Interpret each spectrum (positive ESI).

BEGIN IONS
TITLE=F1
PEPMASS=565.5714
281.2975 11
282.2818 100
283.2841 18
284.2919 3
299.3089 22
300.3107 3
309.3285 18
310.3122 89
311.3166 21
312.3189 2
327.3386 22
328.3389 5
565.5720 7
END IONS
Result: Likely N-[2-(hexadecanoylamino)ethyl]octadecanamide, CCCCCCCCCCCCCCCCCC(=O)NCCNC(=O)CCCCCCCCCCCCCCC or a close isomer (C36H72N2O2, [M+H]+). Likely class: Fatty Acyls. Eluted at 582 s.
Structure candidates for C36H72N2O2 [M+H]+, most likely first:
N-[2-(hexadecanoylamino)ethyl]octadecanamide, CCCCCCCCCCCCCCCCCC(=O)NCCNC(=O)CCCCCCCCCCCCCCC, p=73%
other, p=27%
Peak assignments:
565.5720 C36H73N2O2+ precursor
327.3386 C20H43N2O+
310.3122 C20H40NO+
309.3285 C20H41N2+
299.3089 C18H39N2O+
282.2818 C18H36NO+
281.2975 C18H37N2+

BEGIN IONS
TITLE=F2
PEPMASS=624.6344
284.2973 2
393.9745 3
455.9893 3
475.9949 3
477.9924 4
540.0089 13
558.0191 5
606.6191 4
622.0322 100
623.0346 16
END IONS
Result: Best ion formula, uncertain: C40H82NO3+. Much of the strong signal is not assigned to this ion. Eluted at 563 s.

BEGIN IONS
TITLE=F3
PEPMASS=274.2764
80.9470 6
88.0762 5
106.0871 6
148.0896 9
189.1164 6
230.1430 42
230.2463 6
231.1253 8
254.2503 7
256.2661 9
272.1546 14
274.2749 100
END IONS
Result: Best ion formula, uncertain: C16H36NO2+. Eluted at 727 s.

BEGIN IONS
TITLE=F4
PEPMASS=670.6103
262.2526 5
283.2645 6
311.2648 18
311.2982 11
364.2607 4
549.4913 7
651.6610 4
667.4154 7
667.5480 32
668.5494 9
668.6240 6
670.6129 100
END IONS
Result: The ion is C42H81NNaO3+. This ion alone may not settle the call. Eluted at 679 s.

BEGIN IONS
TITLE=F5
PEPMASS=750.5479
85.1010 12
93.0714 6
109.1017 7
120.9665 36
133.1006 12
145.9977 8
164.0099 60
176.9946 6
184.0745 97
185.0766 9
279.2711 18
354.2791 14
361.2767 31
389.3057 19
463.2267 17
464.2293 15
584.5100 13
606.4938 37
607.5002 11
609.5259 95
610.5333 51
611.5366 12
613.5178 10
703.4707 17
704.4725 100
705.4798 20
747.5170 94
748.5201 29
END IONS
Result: Best ion formula, uncertain: C43H77NO7P+. Eluted at 586 s.
Peak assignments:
613.5178 C40H69O4+
610.5333 C37H73NO3P+
609.5259 C41H69O3+
389.3057 C25H41O3+
361.2767 C23H37O3+
279.2711 C19H35O+
184.0745 C5H15NO4P+
176.9946 C5H6O5P+
133.1006 C10H13+
109.1017 C8H13+
93.0714 C7H9+
85.1010 C6H13+

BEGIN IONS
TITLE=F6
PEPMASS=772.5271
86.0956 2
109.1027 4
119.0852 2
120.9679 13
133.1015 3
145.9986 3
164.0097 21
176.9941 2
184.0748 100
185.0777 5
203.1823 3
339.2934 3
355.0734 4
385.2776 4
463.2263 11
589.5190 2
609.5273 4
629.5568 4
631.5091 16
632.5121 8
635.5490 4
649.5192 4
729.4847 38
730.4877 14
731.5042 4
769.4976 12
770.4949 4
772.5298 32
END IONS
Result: Best ion formula, uncertain: C43H76NNaO7P+. Likely class: Glycerophospholipids. Eluted at 596 s.
Peak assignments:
772.5298 C43H76NNaO7P+ precursor
729.4847 C41H71NaO7P+
632.5121 C37H72NNaO3P+
164.0097 C2H8NNaO4P+
120.9679 C2H2O4P+
109.1027 C8H13+

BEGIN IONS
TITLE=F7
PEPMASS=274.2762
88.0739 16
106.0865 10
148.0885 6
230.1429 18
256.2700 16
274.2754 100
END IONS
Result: The ion is C16H36NO2+. Eluted at 618 s.

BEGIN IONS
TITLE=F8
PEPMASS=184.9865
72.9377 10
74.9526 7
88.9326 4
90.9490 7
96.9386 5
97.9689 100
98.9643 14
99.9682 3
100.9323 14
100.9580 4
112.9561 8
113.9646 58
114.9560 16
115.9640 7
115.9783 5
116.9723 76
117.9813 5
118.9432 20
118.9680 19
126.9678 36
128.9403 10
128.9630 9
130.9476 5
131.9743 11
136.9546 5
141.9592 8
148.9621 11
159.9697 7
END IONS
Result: Likely inorganic or metal-containing ion. Eluted at 735 s.

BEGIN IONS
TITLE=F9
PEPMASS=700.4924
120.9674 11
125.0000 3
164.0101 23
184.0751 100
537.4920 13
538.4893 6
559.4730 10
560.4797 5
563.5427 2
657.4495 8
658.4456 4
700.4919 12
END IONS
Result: Best ion formula, uncertain: C36H72NNaO8P+. Likely class: Glycerophospholipids. Eluted at 580 s.
Peak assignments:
700.4919 C36H72NNaO8P+ precursor
657.4495 C34H67NaO8P+
559.4730 C34H64NaO4+
537.4920 C34H65O4+

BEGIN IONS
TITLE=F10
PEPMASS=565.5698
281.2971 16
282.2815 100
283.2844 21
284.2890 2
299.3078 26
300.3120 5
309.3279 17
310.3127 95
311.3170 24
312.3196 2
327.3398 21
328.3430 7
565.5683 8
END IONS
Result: Likely N-[2-(hexadecanoylamino)ethyl]octadecanamide, CCCCCCCCCCCCCCCCCC(=O)NCCNC(=O)CCCCCCCCCCCCCCC or a close isomer (C36H72N2O2, [M+H]+). Likely class: Fatty Acyls. Eluted at 589 s.
Structure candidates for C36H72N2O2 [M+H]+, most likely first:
N-[2-(hexadecanoylamino)ethyl]octadecanamide, CCCCCCCCCCCCCCCCCC(=O)NCCNC(=O)CCCCCCCCCCCCCCC, p=73%
other, p=27%
Peak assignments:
565.5683 C36H73N2O2+ precursor
327.3398 C20H43N2O+
310.3127 C20H40NO+
309.3279 C20H41N2+
299.3078 C18H39N2O+
282.2815 C18H36NO+
281.2971 C18H37N2+

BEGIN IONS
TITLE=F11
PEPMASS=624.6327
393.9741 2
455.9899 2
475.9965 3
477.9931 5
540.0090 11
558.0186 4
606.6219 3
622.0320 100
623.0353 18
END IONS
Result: Best ion formula, uncertain: C40H82NO3+. Much of the strong signal is not assigned to this ion. Eluted at 568 s.

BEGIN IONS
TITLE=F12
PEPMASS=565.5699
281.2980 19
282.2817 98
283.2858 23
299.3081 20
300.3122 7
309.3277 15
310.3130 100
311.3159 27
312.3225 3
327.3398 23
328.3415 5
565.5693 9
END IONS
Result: Likely N-[2-(hexadecanoylamino)ethyl]octadecanamide, CCCCCCCCCCCCCCCCCC(=O)NCCNC(=O)CCCCCCCCCCCCCCC or a close isomer (C36H72N2O2, [M+H]+). Likely class: Fatty Acyls. Eluted at 584 s.
Structure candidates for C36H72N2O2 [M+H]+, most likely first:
N-[2-(hexadecanoylamino)ethyl]octadecanamide, CCCCCCCCCCCCCCCCCC(=O)NCCNC(=O)CCCCCCCCCCCCCCC, p=73%
other, p=27%
Peak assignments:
565.5693 C36H73N2O2+ precursor
327.3398 C20H43N2O+
310.3130 C20H40NO+
309.3277 C20H41N2+
299.3081 C18H39N2O+
282.2817 C18H36NO+
281.2980 C18H37N2+

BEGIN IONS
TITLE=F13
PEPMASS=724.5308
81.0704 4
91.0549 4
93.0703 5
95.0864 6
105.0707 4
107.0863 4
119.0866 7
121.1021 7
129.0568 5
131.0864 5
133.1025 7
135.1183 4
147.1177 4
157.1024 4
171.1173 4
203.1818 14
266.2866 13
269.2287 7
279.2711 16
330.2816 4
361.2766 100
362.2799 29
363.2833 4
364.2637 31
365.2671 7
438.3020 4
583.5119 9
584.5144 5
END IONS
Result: Tentatively the lipid PE O-36:5 (C41H74NO7P, [M+H]+). Eluted at 580 s.
Peak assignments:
583.5119 C39H67O3+
361.2766 C23H37O3+
330.2816 C22H36NO+
279.2711 C19H35O+
269.2287 C20H29+
266.2866 C18H36N+
147.1177 C11H15+
135.1183 C10H15+
133.1025 C10H13+
131.0864 C10H11+
121.1021 C9H13+
119.0866 C9H11+
107.0863 C8H11+
105.0707 C8H9+
95.0864 C7H11+
93.0703 C7H9+
91.0549 C7H7+

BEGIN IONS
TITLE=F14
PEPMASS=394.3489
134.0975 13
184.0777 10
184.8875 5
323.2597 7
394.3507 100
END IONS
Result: [M+H]+ of C28H43N; a weak lead is DODPA, CC(C)(C)CC(C)(C)c1ccc(Nc2ccc(C(C)(C)CC(C)(C)C)cc2)cc1 or something close to it. Eluted at 590 s.
Structure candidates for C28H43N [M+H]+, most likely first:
DODPA, CC(C)(C)CC(C)(C)c1ccc(Nc2ccc(C(C)(C)CC(C)(C)C)cc2)cc1, p=46%
other, p=54%
Peak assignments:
394.3507 C28H44N+ precursor
323.2597 C23H33N+•
134.0975 C9H12N+

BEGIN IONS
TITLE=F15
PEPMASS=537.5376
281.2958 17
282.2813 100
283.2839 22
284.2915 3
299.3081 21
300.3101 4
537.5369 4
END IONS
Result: [M+H]+ of C34H68N2O2; a weak lead is N-[2-(hexadecanoylamino)ethyl]hexadecanamide, CCCCCCCCCCCCCCCC(=O)NCCNC(=O)CCCCCCCCCCCCCCC or something close to it. Likely class: Fatty Acyls. Eluted at 685 s.
Structure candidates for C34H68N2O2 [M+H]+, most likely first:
N-[2-(hexadecanoylamino)ethyl]hexadecanamide, CCCCCCCCCCCCCCCC(=O)NCCNC(=O)CCCCCCCCCCCCCCC, p=68%
other, p=32%
Peak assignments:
537.5369 C34H69N2O2+ precursor
299.3081 C18H39N2O+
282.2813 C18H36NO+
281.2958 C18H37N2+

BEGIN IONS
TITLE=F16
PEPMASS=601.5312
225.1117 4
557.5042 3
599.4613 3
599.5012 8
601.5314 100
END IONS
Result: Likely inorganic or metal-containing ion. This scan alone may not settle the call. Eluted at 598 s.

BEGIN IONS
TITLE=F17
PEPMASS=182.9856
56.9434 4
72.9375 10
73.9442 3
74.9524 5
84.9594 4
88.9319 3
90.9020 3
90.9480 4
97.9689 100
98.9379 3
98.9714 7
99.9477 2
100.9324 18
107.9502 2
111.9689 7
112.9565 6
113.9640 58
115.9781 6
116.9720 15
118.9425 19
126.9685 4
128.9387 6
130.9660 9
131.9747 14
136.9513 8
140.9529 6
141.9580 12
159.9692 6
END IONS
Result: Likely inorganic or metal-containing ion. Eluted at 743 s.

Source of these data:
Organism: Homo sapiens
Mass spectrometer: maXis
Method: Vials
Material: saliva
Time: time point 8
Extract: methanol
Title: SEED - Saliva Metabolomics
Accession: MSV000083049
